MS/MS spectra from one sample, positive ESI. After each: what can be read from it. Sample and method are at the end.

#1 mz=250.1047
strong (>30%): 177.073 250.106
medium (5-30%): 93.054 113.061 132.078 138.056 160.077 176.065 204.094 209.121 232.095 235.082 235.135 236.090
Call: Mass differences fit H2O to 232.095. Low-mass fragments fit 93.054 C3H9O3+. Formula: undetermined. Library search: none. It comes off at 86 s.

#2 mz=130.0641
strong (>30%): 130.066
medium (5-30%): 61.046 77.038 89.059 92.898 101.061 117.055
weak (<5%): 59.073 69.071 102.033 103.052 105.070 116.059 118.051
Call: Likely formula C9H7N ([M+H]+, ion C9H8N+). It comes off at 87 s.

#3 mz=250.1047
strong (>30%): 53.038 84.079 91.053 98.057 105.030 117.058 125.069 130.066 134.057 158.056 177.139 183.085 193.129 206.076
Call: Formula: undetermined. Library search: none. It comes off at 86 s.

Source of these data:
Species: Antarctic bacteria
Mass spectrometer: Agilent QTOF
Preparation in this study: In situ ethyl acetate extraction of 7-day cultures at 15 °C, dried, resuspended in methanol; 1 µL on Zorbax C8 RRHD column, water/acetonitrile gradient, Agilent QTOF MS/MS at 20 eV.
Sample: medium: ISP2; treatment: sodium nitroprusside (SNP)
Title: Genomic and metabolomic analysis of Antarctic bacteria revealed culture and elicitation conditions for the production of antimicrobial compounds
Keywords: Metabolome, Antarctic, Bacteria
